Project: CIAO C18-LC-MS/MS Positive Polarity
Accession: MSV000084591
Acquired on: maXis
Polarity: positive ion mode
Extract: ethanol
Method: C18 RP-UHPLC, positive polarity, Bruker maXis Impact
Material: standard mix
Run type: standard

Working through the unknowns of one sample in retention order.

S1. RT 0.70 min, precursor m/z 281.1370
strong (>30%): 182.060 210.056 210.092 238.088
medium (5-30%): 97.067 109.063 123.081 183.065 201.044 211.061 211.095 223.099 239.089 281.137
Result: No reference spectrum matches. No confident formula.

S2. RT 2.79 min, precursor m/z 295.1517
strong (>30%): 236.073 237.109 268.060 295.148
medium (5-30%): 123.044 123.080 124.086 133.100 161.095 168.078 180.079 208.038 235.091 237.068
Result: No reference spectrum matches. No confident formula. Mass differences fit C6H10O5 to 133.100.

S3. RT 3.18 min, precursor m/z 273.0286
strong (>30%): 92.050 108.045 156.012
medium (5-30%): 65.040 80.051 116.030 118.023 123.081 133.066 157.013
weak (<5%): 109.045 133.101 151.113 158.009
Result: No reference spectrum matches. Formula candidates: C8H9N4O5S+, score 0.41. Small ions: 108.045 C6H6NO+, 92.050 C6H6N+, 80.051 C5H6N+.

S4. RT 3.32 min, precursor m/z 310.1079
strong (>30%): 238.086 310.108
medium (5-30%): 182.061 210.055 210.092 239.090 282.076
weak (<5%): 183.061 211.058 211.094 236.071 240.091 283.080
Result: Best ion formula, uncertain: C18H16NO4+. Estimated probability 0.58.
Peaks: 182.061 C12H8NO+; 210.055 C13H8NO2+; 210.092 C14H12NO+; 238.086 C15H12NO2+ loss of C3H4O2; 282.076 C16H12NO4+ loss of C2H4; 310.108 precursor

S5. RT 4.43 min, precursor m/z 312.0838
strong (>30%): 108.045 156.012 156.077
medium (5-30%): 92.050 127.049 141.054 154.060 155.068 157.079 173.060 218.022 245.102
weak (<5%): 123.081 230.077
Result: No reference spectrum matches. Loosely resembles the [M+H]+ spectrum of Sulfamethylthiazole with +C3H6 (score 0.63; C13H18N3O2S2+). No confident formula. Small ions: 108.045 C6H6NO+, 92.050 C6H6N+.

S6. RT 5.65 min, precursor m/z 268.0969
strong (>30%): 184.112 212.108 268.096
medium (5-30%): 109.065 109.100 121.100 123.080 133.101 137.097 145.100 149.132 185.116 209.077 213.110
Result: Best ion formula, uncertain: C16H14NO3+. Estimated probability 0.82.
Candidates, with the chance of each: Coumarin 343, O=C(O)c1cc2cc3c4c(c2oc1=O)CCCN4CCC3 as [M+H-H2O]+ (0.30); 1-(4-methoxyphenyl)-4-phenylazetidine-2,3-dione, COc1ccc(N2C(=O)C(=O)C2c2ccccc2)cc1 as [M+H]+ (0.03); none of these (0.67)
Peaks: 109.065 C7H9O+; 184.112 C13H14N+ loss of C3O3; 212.108 C14H14NO+ loss of C2O2; 268.096 precursor

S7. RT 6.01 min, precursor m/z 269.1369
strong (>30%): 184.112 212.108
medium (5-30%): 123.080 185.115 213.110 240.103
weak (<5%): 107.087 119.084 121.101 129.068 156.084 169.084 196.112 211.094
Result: Best ion formula, uncertain: C14H21O5+. The call may need more than this one scan.

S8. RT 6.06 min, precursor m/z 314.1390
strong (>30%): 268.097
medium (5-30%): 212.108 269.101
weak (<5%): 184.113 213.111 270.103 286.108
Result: [M+H]+ of C18H19NO4, probably Coumarin 314, CCOC(=O)c1cc2cc3c4c(c2oc1=O)CCCN4CCC3. Class: Coumarins and derivatives. Estimated probability 0.89.
Candidates for C18H19NO4 [M+H]+, with the chance of each: Coumarin 314, CCOC(=O)c1cc2cc3c4c(c2oc1=O)CCCN4CCC3 (0.89); none of these (0.11)
Peaks: 184.113 C13H14N+; 212.108 C14H14NO+; 268.097 C16H14NO3+ loss of C2H6O

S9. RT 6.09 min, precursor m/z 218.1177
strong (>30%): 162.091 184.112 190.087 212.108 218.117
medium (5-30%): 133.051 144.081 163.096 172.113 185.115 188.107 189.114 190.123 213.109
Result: Composition C13H16NO2+; not identified further. Estimated probability 1.00.
Peaks: 144.081 C10H10N+ loss of C3H6O2; 162.091 C10H12NO+ loss of C3H4O; 172.113 C12H14N+ loss of CH2O2; 188.107 C12H14NO+ loss of CH2O; 189.114 C12H15NO+•; 190.087 C11H12NO2+ loss of C2H4; 190.123 C12H16NO+ loss of CO; 218.117 precursor

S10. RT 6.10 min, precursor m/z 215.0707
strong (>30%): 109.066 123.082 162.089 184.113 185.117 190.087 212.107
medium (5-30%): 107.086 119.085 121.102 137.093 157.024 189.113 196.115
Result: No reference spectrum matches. No confident formula. Small ions: 109.066 C7H9O+.

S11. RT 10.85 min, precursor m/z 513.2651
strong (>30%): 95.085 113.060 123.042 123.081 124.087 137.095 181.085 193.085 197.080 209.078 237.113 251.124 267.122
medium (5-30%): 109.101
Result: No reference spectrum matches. No confident formula. Small ions: 109.101 C8H13+, 95.085 C7H11+.
